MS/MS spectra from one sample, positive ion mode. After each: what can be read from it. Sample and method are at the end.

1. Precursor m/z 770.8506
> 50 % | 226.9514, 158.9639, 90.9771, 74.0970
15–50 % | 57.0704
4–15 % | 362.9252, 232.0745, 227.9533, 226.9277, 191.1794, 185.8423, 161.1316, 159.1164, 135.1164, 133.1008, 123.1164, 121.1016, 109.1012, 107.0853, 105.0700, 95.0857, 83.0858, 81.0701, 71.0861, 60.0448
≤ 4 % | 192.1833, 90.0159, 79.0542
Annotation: By mass alone: 109.1012 C8H13+, 107.0853 C8H11+, 105.0700 C8H9+, 95.0857 C7H11+, 83.0858 C6H11+, 81.0701 C6H9+, 74.0970 C4H12N+, 71.0861 C5H11+, 60.0448 C2H6NO+, 57.0704 C4H9+. Formula: undetermined. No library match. Retention time: 720 s.

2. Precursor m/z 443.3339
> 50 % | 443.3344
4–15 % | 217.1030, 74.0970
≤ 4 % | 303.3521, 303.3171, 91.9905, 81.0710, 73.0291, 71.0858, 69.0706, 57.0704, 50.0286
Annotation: The ion is C23H48NaO6+. This ion alone may not settle the call. Retention time: 720 s.

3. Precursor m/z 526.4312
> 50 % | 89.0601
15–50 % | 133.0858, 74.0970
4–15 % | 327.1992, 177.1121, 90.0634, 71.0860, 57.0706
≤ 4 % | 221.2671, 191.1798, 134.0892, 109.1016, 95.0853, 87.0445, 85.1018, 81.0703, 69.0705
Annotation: Best ion formula, uncertain: C27H60NO8+. Retention time: 721 s.
Ranked candidates for C27H56O8 [M+NH4]+: CCCCCCCCCCCCCOCCOCCOCCOCCOCCOCCOCCO (0.24); CC(C)CCCCCCCCCCOCCOCCOCCOCCOCCOCCOCCO (0.03); CCCCCCCCCCCC(C)OCCOCCOCCOCCOCCOCCOCCO (in silico) (0.03); not listed (0.70)
Assigned peaks: m/z 57.0706 C4H9+; m/z 71.0860 C5H11+

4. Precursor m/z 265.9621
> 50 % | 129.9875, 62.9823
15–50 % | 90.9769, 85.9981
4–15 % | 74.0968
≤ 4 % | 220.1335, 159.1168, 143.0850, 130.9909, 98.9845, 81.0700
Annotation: Reads as inorganic or metal-containing ion. Retention time: 722 s.

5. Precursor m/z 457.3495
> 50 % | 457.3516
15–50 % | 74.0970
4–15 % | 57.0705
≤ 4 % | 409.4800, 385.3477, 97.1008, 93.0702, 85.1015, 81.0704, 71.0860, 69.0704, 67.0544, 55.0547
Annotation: The ion is C24H50NaO6+. This ion alone may not settle the call. Retention time: 722 s.

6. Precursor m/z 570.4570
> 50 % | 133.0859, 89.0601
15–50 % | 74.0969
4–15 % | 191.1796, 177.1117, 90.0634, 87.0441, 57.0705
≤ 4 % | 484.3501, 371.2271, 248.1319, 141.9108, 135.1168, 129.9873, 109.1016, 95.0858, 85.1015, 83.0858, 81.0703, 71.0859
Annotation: Ion C29H64NO9+, likely [M+NH4]+ of C29H60O9; structure open. Retention time: 722 s.
Ranked candidates for C29H60O9 [M+NH4]+: CCCCCCCCCCCCCOCCOCCOCCOCCOCCOCCOCCOCCO (0.19); not listed (0.81)
Assigned peaks: m/z 57.0705 C4H9+; m/z 87.0441 C4H7O2+; m/z 89.0601 C4H9O2+; m/z 177.1117 C8H17O4+; m/z 191.1796 C14H23+

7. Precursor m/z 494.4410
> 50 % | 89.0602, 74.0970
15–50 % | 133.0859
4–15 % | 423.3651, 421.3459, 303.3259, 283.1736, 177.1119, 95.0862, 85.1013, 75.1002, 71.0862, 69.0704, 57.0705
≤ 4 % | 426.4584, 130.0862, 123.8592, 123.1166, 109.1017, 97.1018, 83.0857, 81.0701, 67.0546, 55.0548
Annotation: Best ion formula, uncertain: C27H60NO6+. Retention time: 722 s.
Assigned peaks: m/z 57.0705 C4H9+; m/z 69.0704 C5H9+; m/z 71.0862 C5H11+; m/z 85.1013 C6H13+; m/z 95.0862 C7H11+

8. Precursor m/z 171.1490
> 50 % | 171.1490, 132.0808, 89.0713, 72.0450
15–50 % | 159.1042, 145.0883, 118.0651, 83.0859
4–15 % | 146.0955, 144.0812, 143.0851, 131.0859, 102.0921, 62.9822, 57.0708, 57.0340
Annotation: Ion C9H19N2O+, likely [M+H]+ of C9H18N2O; structure open. Retention time: 723 s.
Ranked candidates for C9H18N2O [M+H]+: 3-Cyclohexyl-1,1-dimethylurea, CN(C)C(=O)NC1CCCCC1 (0.16); not listed (0.84)
Assigned peaks: m/z 57.0340 C3H5O+ loss of C6H14N2; m/z 57.0708 C4H9+ loss of C5H10N2O; m/z 72.0450 C3H6NO+ loss of C6H13N; m/z 83.0859 C6H11+ loss of C3H8N2O; m/z 89.0713 C3H9N2O+ loss of C6H10; m/z 102.0921 C5H12NO+ loss of C4H7N; m/z 171.1490 precursor

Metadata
Source given for the study: environmental samples
Mass spectrometer: Q Exactive HF
Preparation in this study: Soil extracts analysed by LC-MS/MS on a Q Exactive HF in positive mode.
Material: forest soil
Method: positive mode LC-MS/MS, Q Exactive HF
Setting: forest
Dataset: Tuebingen Forest Soil Meta-Metabolome
